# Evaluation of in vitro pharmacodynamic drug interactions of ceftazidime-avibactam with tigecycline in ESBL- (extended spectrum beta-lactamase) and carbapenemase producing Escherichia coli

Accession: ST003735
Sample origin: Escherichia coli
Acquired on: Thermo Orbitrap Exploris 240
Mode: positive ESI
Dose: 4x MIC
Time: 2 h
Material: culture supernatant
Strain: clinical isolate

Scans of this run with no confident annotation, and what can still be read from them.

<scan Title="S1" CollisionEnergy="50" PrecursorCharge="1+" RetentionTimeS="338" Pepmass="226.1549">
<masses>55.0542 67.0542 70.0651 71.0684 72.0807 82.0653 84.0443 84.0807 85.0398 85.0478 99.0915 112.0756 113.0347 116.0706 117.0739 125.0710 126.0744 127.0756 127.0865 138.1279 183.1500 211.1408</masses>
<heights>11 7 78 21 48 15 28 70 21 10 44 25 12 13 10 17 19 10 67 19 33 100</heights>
<annotation>"C4H7+" "C5H7+" "C4H8N+" "" "C4H10N+" "C5H8N+" "C4H6NO+" "C5H10N+" "C3H5N2O+" "" "C5H11N2+" "C6H10NO+" "C4H5N2O2+" "C5H10NO2+" "" "C6H9N2O+" "" "C7H11O2+ (C4H9N3 lost)" "C6H11N2O+ (C5H9NO lost)" "C9H16N+ (C2H4N2O2 lost)" "C10H19N2O+ (HNCO lost)" ""</annotation>
</scan>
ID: Composition C11H20N3O2+; not identified further. Confidence 0.94.

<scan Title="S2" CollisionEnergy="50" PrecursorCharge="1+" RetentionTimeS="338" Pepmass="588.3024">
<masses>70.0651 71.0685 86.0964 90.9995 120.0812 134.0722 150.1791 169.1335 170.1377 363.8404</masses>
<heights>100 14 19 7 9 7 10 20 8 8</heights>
<annotation>"C4H8N+" "" "C5H12N+" "" "C8H10N+" "" "" "C9H17N2O+" "" ""</annotation>
</scan>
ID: Tentatively CC(C)C(NC(=O)C1CCCN1)C(=O)NC(CCC(=O)O)C(=O)N1CCCC1C(=O)NC(Cc1ccccc1)C(=O)O or a related isomer (C29H41N5O8, [M+H]+). A better scan would help confirm this. Confidence 0.51.
Ranked candidates for C29H41N5O8 [M+H]+: CC(C)C(NC(=O)C1CCCN1)C(=O)NC(CCC(=O)O)C(=O)N1CCCC1C(=O)NC(Cc1ccccc1)C(=O)O, p=35%; CC(C)C(N)C(=O)N1CCCC1C(=O)NC(CCC(=O)O)C(=O)N1CCCC1C(=O)NC(Cc1ccccc1)C(=O)O (in silico), p=5%; something else, p=60%

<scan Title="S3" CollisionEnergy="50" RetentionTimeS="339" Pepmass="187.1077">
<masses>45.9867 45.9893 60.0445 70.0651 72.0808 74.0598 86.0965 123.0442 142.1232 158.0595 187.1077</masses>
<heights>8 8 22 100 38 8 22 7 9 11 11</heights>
<annotation>"" "" "C2H6NO+" "C4H8N+" "C4H10N+" "C3H8NO+" "C5H12N+" "C7H7O2+ (CH8N2O lost)" "" "" "precursor"</annotation>
</scan>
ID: Ion C8H15N2O3+, likely [M+H]+ of C8H14N2O3; structure open. Confidence 0.77.
Ranked candidates for C8H14N2O3 [M+H]+: 3-(hydroxymethyl)-6-propan-2-ylpiperazine-2,5-dione, CC(C)C1NC(=O)C(CO)NC1=O, p=6%; H-pro-ala-oh, CC(NC(=O)C1CCCN1)C(=O)O, p=4%; something else, p=90%

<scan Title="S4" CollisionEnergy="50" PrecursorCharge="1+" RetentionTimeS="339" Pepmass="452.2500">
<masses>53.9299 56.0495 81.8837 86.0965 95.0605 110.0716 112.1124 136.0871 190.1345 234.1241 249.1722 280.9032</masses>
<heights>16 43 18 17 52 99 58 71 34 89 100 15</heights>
<annotation>"" "C3H6N+" "" "C5H12N+" "C5H7N2+" "C5H8N3+" "C7H14N+" "C7H10N3+" "C11H16N3+" "C12H16N3O2+" "C15H23NO2+•" ""</annotation>
</scan>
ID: Ion formula probably C21H34N5O6+. A better scan would help confirm this. Confidence 0.77.

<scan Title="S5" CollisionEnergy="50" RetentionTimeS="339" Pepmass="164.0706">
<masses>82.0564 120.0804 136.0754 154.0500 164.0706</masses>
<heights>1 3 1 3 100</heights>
<annotation>"" "C8H10N+ (CO2 lost)" "C8H10NO+ (CO lost)" "" "precursor"</annotation>
</scan>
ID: Ion C9H10NO2+, likely [M+H]+ of C9H9NO2; structure open. Confidence 0.83.
Ranked candidates: 4-phenyl-1,3-oxazolidin-2-one, O=C1NC(c2ccccc2)CO1 as [M+H]+, p=37%; 1-ethyl-6-methyl-4-oxopyridine-3-carboxylic acid, CCn1cc(C(=O)O)c(=O)cc1C as [M+H-H2O]+, p=9%; 3-phenyl-1,3-oxazolidin-2-one, O=C1OCCN1c1ccccc1 as [M+H]+, p=3%; something else, p=51%

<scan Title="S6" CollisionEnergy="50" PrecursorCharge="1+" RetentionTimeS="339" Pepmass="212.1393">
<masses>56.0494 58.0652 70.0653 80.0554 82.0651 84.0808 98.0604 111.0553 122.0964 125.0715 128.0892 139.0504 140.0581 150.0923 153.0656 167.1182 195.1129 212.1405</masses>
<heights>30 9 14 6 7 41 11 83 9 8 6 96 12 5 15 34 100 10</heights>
<annotation>"C3H6N+" "C3H8N+" "C4H8N+" "" "C5H8N+" "C5H10N+" "C5H8NO+" "C5H7N2O+" "C8H12N+ (C2H6N2O2 lost)" "C6H9N2O+ (C4H9NO lost)" "" "C6H7N2O2+ (C4H11N lost)" "C6H8N2O2+•" "C9H12NO+ (CH6N2O lost)" "C7H9N2O2+ (C3H9N lost)" "C9H15N2O+ (CH3NO lost)" "C10H15N2O2+ (NH3 lost)" "precursor"</annotation>
</scan>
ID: Ion C10H18N3O2+, likely [M+H]+ of C10H17N3O2; structure open. Confidence 0.81.

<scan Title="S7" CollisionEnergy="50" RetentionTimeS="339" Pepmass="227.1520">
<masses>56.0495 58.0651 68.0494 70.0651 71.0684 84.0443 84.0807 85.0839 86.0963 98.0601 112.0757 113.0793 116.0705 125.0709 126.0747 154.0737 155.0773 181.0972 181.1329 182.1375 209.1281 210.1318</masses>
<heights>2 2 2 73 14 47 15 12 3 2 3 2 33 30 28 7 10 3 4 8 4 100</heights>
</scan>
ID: Fragments with one fitting formula: 125.0709 C6H9N2O+, 116.0705 C5H10NO2+, 84.0807 C5H10N+, 84.0443 C4H6NO+, 70.0651 C4H8N+. No formula scored well. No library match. The spectrum may be mixed.

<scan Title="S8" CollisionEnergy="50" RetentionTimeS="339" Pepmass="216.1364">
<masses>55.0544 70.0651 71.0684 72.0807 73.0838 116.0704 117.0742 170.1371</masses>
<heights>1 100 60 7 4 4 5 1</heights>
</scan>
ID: Fragments with one fitting formula: 72.0807 C4H10N+, 70.0651 C4H8N+. No formula scored well. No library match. The spectrum may be mixed.
